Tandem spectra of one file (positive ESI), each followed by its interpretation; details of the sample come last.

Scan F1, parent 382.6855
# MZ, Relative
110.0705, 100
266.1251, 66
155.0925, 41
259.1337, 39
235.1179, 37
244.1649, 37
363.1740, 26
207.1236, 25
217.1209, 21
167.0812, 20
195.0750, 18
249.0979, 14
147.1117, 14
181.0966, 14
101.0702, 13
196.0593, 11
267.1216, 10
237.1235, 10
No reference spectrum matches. No confident formula. By mass alone: 101.0702 C4H9N2O+. tR 2.7 min.

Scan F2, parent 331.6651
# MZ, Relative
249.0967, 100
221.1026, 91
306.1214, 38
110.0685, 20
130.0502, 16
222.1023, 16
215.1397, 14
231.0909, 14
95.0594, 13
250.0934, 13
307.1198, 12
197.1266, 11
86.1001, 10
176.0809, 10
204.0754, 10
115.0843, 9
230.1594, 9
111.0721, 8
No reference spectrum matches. No confident formula. By mass alone: 115.0843 C5H11N2O+, 95.0594 C5H7N2+. tR 2.7 min.

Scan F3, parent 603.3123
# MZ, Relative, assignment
244.1291, 100, 
603.3116, 22, C29H43N6O8+ (precursor)
197.1279, 18, C10H17N2O2+
147.0757, 13, C5H11N2O3+
245.1312, 12, 
169.1327, 12, C9H17N2O+
407.1936, 10, C24H27N2O4+ (C5H16N4O4 lost)
136.0753, 8, C8H10NO+
233.1285, 6, C18H17+
261.1224, 6, C14H17N2O3+
504.2441, 6, 
227.1032, 5, 
360.1916, 5, 
198.1318, 3, 
408.1932, 3, 
457.2427, 2, 
505.2477, 2, 
[M+H]+ of C29H42N6O8; probably CC(C)C(N)C(=O)N1CCCC1C(=O)NC(Cc1ccc(O)cc1)C(=O)N1CCCC1C(=O)NC(CCC(N)=O)C(=O)O or a near isomer. Class: Polypeptides. tR 2.8 min.
Chance of each structure for C29H42N6O8 [M+H]+: CC(C)C(N)C(=O)N1CCCC1C(=O)NC(Cc1ccc(O)cc1)C(=O)N1CCCC1C(=O)NC(CCC(N)=O)C(=O)O, p=78%; other, p=22%

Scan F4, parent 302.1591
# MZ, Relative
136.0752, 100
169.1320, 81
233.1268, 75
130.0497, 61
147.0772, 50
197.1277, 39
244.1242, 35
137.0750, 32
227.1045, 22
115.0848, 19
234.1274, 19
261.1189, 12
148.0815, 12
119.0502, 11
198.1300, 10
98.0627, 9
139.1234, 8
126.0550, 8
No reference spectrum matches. No confident formula. By mass alone: 126.0550 C6H8NO2+, 115.0848 C5H11N2O+. tR 2.8 min.

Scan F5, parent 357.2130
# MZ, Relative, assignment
226.1167, 100, C10H16N3O3+ (C6H13NO2 lost)
129.1012, 76, C6H13N2O+
198.1220, 32, C9H16N3O2+ (C7H13NO3 lost)
148.0616, 27, 
115.0854, 26, C5H11N2O+
84.0808, 25, C5H10N+
183.1491, 24, C10H19N2O+ (C6H10N2O4 lost)
210.1581, 23, C11H20N3O+ (C5H9NO4 lost)
197.1261, 19, C10H17N2O2+ (C6H12N2O3 lost)
130.0464, 17, 
294.1812, 17, 
181.1345, 15, 
227.1210, 14, 
325.2211, 12, 
102.0536, 11, C4H8NO2+
342.2444, 10, 
86.0957, 9, C5H12N+
307.2088, 9, 
C16H29N4O5+; most likely C16H28N4O5 as [M+H]+. No structure assigned. tR 2.8 min.
Chance of each structure for C16H28N4O5 [M+H]+: Pro-Gln-Ile, CCC(C)C(NC(=O)C(CCC(N)=O)NC(=O)C1CCCN1)C(=O)O, p=16%; other, p=84%

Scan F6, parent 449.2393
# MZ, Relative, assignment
279.1330, 100, 
129.1025, 15, C6H13N2O+
143.1174, 13, C7H15N2O+
244.1280, 11, C10H18N3O4+
280.1348, 10, 
86.0975, 8, 
183.1463, 7, C10H19N2O+
173.1299, 7, C13H17+
182.0793, 7, C9H12NO3+
299.1546, 7, 
136.0710, 6, C3H10N3O3+
199.1084, 6, 
229.1170, 6, C10H17N2O4+
258.1507, 6, 
110.0679, 6, 
181.0956, 6, C9H13N2O2+
171.0763, 5, C7H11N2O3+
226.1153, 5, C10H16N3O3+
C22H33N4O6+; most likely C22H32N4O6 as [M+H]+. No structure assigned. Class: Polypeptides. A better scan would help confirm this. tR 2.8 min.
Chance of each structure for C22H32N4O6 [M+H]+: CCC(C)C(NC(=O)CN)C(=O)N1CCCC1C(=O)NC(Cc1ccc(O)cc1)C(=O)O (in silico), p=10%; other, p=90%

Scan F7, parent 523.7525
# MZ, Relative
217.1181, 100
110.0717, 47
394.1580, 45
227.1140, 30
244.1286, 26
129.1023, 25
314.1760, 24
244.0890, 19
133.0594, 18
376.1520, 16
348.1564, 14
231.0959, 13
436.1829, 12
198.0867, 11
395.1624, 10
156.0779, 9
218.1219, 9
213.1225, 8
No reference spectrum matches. No confident formula. By mass alone: 129.1023 C6H13N2O+. tR 2.8 min.

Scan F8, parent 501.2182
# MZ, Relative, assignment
197.1281, 100, C10H17N2O2+
259.0920, 68, 
241.0810, 47, C10H13N2O5+
148.0598, 31, C5H10NO4+
130.0493, 29, C5H8NO3+
102.0537, 25, C4H8NO2+
225.1240, 21, 
198.1306, 12, 
213.0895, 9, C14H13O2+
195.0774, 8, 
84.0445, 8, C4H6NO+
242.0860, 8, 
86.0953, 7, C5H12N+
167.0797, 6, C8H11N2O2+
354.1673, 5, 
260.0974, 5, 
141.0681, 5, C11H9+
129.0659, 4, C5H9N2O2+
C21H33N4O10+; most likely C21H32N4O10 as [M+H]+. No structure assigned. Class: Polypeptides. tR 2.8 min.
Chance of each structure for C21H32N4O10 [M+H]+: CC(C)CC(NC(=O)C1CCC(=O)N1)C(=O)NC(CCC(=O)O)C(=O)NC(CCC(=O)O)C(=O)O (in silico), p=8%; CCC(C)C(NC(=O)C1CCC(=O)N1)C(=O)NC(CCC(=O)O)C(=O)NC(CCC(=O)O)C(=O)O (in silico), p=7%; other, p=85%

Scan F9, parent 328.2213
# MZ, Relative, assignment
215.1374, 100, C10H19N2O3+ (C6H11NO lost)
110.0710, 31, C5H8N3+
129.0999, 19, C6H13N2O+ (C10H17NO3 lost)
181.0585, 16, 
169.1302, 15, 
216.1291, 15, 
86.0952, 13, C5H12N+
176.1175, 11, C10H14N3+ (C6H16O4 lost)
229.1434, 11, 
130.0520, 10, 
142.0481, 10, C6H8NO3+ (C10H22N2O lost)
136.0758, 10, C8H10NO+ (C8H20N2O3 lost)
84.0419, 10, 
84.0815, 9, 
197.1290, 9, C15H17+ (CH13N3O4 lost)
234.1233, 9, 
166.0837, 9, C9H12NO2+ (C7H18N2O2 lost)
224.1759, 9, 
C16H30N3O4+; most likely C16H29N3O4 as [M+H]+. No structure assigned. tR 2.9 min.
Chance of each structure for C16H29N3O4 [M+H]+: Ile-Pro-Val, CCC(C)C(N)C(=O)N1CCCC1C(=O)NC(C(=O)O)C(C)C, p=38%; Leu-Pro-Val, CC(C)CC(N)C(=O)N1CCCC1C(=O)NC(C(=O)O)C(C)C, p=5%; other, p=57%

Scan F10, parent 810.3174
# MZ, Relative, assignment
247.0748, 100, 
219.0788, 88, 
376.1180, 84, 
546.1797, 47, 
675.2302, 45, 
300.1171, 43, 
463.1493, 40, 
231.1002, 38, 
693.2378, 37, 
229.1194, 37, 
171.0752, 34, C7H11N2O3+
528.1736, 27, 
247.1292, 23, 
810.3224, 23, 
399.1887, 22, 
676.2311, 21, 
435.2121, 21, 
282.1083, 21, 
Ion formula probably C31H52N7O16S+. tR 2.9 min.
Chance of each structure for C31H51N7O16S [M+H]+: CSCCC(NC(=O)C(N)CC(=O)O)C(=O)NC(CCC(=O)O)C(=O)NC(CO)C(=O)NC(C(=O)NC(CCC(=O)O)C(=O)NC(C(=O)O)C(C)C)C(C)O (in silico), p=12%; other, p=88%

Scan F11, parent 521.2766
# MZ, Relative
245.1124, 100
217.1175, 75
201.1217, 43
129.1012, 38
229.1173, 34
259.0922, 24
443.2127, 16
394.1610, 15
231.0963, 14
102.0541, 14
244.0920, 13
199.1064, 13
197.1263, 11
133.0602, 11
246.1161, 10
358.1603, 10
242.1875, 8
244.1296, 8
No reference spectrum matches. No confident formula. By mass alone: 102.0541 C4H8NO2+. tR 2.9 min.

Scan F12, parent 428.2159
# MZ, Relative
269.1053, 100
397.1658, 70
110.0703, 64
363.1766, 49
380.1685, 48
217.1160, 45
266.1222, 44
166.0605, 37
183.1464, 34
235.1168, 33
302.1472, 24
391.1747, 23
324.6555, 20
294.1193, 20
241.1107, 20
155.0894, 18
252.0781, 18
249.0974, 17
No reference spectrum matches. No confident formula. tR 2.9 min.

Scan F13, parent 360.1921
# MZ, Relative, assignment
263.1378, 100, C14H19N2O3+ (C5H7NO lost)
217.1319, 96, C13H17N2O+ (C6H9NO3 lost)
120.0793, 82, C8H10N+
116.0708, 55, C5H10NO2+
264.1388, 21, 
218.1360, 17, 
121.0837, 11, 
360.1954, 11, 
245.1262, 10, C14H17N2O2+ (C5H9NO2 lost)
247.1119, 9, 
84.0442, 7, C4H6NO+
132.1034, 7, 
86.0937, 7, 
201.1187, 7, 
112.0851, 6, C5H10N3+
133.1024, 5, 
213.1223, 5, C10H17N2O3+ (C9H9NO lost)
216.0888, 5, 
C19H26N3O4+; most likely C19H25N3O4 as [M+H]+. No structure assigned. Class: Polypeptides. A better scan would help confirm this. tR 3.0 min.
Chance of each structure for C19H25N3O4 [M+H]+: Pro-Phe-Pro, O=C(NC(Cc1ccccc1)C(=O)N1CCCC1C(=O)O)C1CCCN1, p=36%; other, p=64%

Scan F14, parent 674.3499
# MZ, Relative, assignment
244.1281, 100, 
504.2450, 20, 
233.1272, 13, C13H17N2O2+
245.1306, 10, 
147.0759, 8, C5H11N2O3+
261.1224, 8, C14H17N2O3+
505.2484, 6, 
268.1640, 5, C13H22N3O3+
407.1931, 4, C24H27N2O4+
227.1018, 3, 
234.1309, 2, 
171.1113, 2, 
Tentatively CC(N)C(=O)NC(C(=O)N1CCCC1C(=O)NC(Cc1ccc(O)cc1)C(=O)N1CCCC1C(=O)NC(CCC(N)=O)C(=O)O)C(C)C or a related isomer (C32H47N7O9, [M+H]+). tR 3.0 min.
Chance of each structure for C32H47N7O9 [M+H]+: CC(N)C(=O)NC(C(=O)N1CCCC1C(=O)NC(Cc1ccc(O)cc1)C(=O)N1CCCC1C(=O)NC(CCC(N)=O)C(=O)O)C(C)C, p=51%; other, p=49%

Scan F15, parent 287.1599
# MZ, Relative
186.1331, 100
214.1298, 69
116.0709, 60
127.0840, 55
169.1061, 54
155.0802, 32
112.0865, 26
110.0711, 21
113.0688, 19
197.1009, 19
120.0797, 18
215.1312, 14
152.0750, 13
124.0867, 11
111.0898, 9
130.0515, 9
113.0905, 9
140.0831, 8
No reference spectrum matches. Ranked ion formulas (unconfirmed): C13H23N2O5+, score 0.22. By mass alone: 120.0797 C8H10N+, 116.0709 C5H10NO2+. tR 3.1 min.

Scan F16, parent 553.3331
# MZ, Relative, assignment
244.1271, 100, C10H18N3O4+
211.1424, 25, C11H19N2O2+
147.0747, 19, C5H11N2O3+
183.1472, 16, C10H19N2O+
245.1276, 12, 
553.3300, 11, C26H45N6O7+ (precursor)
227.1012, 6, 
310.2097, 4, 
169.1322, 3, 
343.1952, 3, 
130.0479, 3, 
197.1276, 3, 
212.1447, 3, 
292.2001, 2, 
Tentatively CC(C)CC(N)C(=O)N1CCCC1C(=O)NC(C(=O)N1CCCC1C(=O)NC(CCC(N)=O)C(=O)O)C(C)C or a related isomer (C26H44N6O7, [M+H]+). tR 3.1 min.
Chance of each structure for C26H44N6O7 [M+H]+: CC(C)CC(N)C(=O)N1CCCC1C(=O)NC(C(=O)N1CCCC1C(=O)NC(CCC(N)=O)C(=O)O)C(C)C, p=54%; CCC(C)C(N)C(=O)N1CCCC1C(=O)NC(C(=O)N1CCCC1C(=O)NC(CCC(N)=O)C(=O)O)C(C)C (in silico), p=7%; other, p=39%

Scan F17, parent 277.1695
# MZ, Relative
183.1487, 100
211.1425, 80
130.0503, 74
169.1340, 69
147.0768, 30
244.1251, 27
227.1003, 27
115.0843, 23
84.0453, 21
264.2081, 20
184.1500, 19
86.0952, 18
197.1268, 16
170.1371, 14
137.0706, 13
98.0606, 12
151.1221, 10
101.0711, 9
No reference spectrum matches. No confident formula. By mass alone: 101.0711 C4H9N2O+, 98.0606 C5H8NO+, 86.0952 C5H12N+. tR 3.1 min.

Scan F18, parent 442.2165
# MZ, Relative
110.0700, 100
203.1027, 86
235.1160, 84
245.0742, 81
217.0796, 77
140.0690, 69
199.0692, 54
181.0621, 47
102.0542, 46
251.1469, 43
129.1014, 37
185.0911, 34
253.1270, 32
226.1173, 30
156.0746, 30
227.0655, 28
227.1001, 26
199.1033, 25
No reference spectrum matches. No confident formula. By mass alone: 102.0542 C4H8NO2+. tR 3.1 min.

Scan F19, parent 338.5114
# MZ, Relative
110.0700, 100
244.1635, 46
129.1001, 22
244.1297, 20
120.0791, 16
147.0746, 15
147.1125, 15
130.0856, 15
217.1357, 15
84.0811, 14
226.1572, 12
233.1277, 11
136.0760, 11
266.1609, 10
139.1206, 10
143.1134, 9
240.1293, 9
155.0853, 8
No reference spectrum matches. No confident formula. By mass alone: 84.0811 C5H10N+. tR 3.2 min.

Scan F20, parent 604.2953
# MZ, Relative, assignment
261.1223, 100, C14H17N2O3+
489.2335, 85, 
326.1692, 82, C15H24N3O5+
227.1017, 78, C10H15N2O4+
233.1274, 70, C13H17N2O2+
604.2950, 65, C29H42N5O9+ (precursor)
197.1271, 61, C10H17N2O2+
169.1330, 57, C9H17N2O+
136.0747, 49, C8H10NO+
360.1901, 38, 
441.2331, 26, 
490.2348, 19, 
229.1156, 18, C10H17N2O4+
262.1243, 18, 
116.0694, 17, C5H10NO2+
461.2385, 17, 
342.1836, 16, C12H28N3O8+
327.1722, 16, 
[M+H]+ of C29H41N5O9; probably beta-casochemotide-1, CC(C)C(NC(=O)C1CCCN1C(=O)C(N)Cc1ccc(O)cc1)C(=O)NC(CCC(=O)O)C(=O)N1CCCC1C(=O)O or a near isomer. Class: Polypeptides. tR 3.2 min.
Chance of each structure for C29H41N5O9 [M+H]+: beta-casochemotide-1, CC(C)C(NC(=O)C1CCCN1C(=O)C(N)Cc1ccc(O)cc1)C(=O)NC(CCC(=O)O)C(=O)N1CCCC1C(=O)O, p=74%; other, p=26%

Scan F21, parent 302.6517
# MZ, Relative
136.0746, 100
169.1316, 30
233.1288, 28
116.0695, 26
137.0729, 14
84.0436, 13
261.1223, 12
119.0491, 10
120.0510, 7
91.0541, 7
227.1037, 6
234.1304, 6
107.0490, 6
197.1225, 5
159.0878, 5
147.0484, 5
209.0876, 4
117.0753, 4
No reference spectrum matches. No confident formula. By mass alone: 91.0541 C7H7+, 84.0436 C4H6NO+. tR 3.2 min.

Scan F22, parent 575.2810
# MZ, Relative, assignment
428.2142, 100, C23H30N3O5+ (C4H9N3O3 lost)
217.1302, 76, 
331.1625, 66, C18H23N2O4+
245.1296, 48, C19H17+
244.1286, 31, 
226.1199, 28, C15H16NO+
575.2872, 24, 
120.0790, 24, C8H10N+
314.1698, 22, 
429.2151, 19, 
229.1177, 15, 
218.1351, 15, 
216.0966, 13, C8H14N3O4+
314.1377, 13, 
213.1203, 12, C10H17N2O3+
136.0748, 12, C8H10NO+
266.1146, 11, C17H16NO2+
183.1492, 11, 
Tentatively NC(=O)CCC(NC(=O)C1CCCN1C(=O)C1CCCN1C(=O)C(N)Cc1ccccc1)C(=O)NC(CO)C(=O)O or a related isomer (C27H38N6O8, [M+H]+). Class: Polypeptides. tR 3.3 min.
Chance of each structure for C27H38N6O8 [M+H]+: NC(=O)CCC(NC(=O)C1CCCN1C(=O)C1CCCN1C(=O)C(N)Cc1ccccc1)C(=O)NC(CO)C(=O)O, p=43%; other, p=57%

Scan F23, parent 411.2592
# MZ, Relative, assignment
215.1385, 100, C10H19N2O3+ (C10H16N2O2 lost)
153.1016, 97, C8H13N2O+
197.1278, 62, C10H17N2O2+
298.1755, 52, 
169.1322, 38, C9H17N2O+
181.0966, 31, C9H13N2O2+
141.1380, 30, C8H17N2+
216.1420, 21, 
110.0675, 16, 
120.0796, 14, C8H10N+
229.1563, 12, C16H21O+ (C4H14N4O4 lost)
154.1074, 11, 
235.1092, 11, C17H15O+ (C3H20N4O4 lost)
365.2558, 10, 
226.1549, 10, 
170.1327, 10, 
178.1323, 9, C10H16N3+
299.1786, 9, 
Ion formula probably C20H35N4O5+. tR 3.3 min.

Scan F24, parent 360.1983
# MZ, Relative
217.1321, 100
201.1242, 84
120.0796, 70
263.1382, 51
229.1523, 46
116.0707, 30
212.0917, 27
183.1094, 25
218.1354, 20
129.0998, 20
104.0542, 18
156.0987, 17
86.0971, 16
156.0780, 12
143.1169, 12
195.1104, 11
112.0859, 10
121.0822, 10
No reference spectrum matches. No confident formula. By mass alone: 120.0796 C8H10N+, 116.0707 C5H10NO2+, 86.0971 C5H12N+. tR 3.3 min.

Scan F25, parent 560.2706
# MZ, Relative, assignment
245.1127, 100, C10H17N2O5+
169.0968, 30, C8H13N2O2+
141.1016, 17, C7H13N2O+
120.0801, 11, C8H10N+
392.1818, 10, C24H26NO4+ (C3H12N4O4 lost)
560.2712, 10, C27H38N5O8+ (precursor)
246.1163, 9, 
217.1324, 8, C13H17N2O+
316.1650, 6, 
170.0986, 5, 
298.1540, 4, 
148.0597, 3, 
489.2392, 2, 
393.1842, 2, 
247.1131, 2, 
[M+H]+ of C27H37N5O8; probably CC(N)C(=O)N1CCCC1C(=O)NC(Cc1ccccc1)C(=O)N1CCCC1C(=O)NC(CCC(=O)O)C(=O)O or a near isomer. Class: Polypeptides. tR 3.3 min.
Chance of each structure for C27H37N5O8 [M+H]+: CC(N)C(=O)N1CCCC1C(=O)NC(Cc1ccccc1)C(=O)N1CCCC1C(=O)NC(CCC(=O)O)C(=O)O, p=78%; other, p=22%

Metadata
Species: Staphylococcus aureus
Mass spectrometer: impact
Method: positive polarity, MS2
Strain: D592
Medium: RPMI + 10% LB
Time: 4.00 h
Title: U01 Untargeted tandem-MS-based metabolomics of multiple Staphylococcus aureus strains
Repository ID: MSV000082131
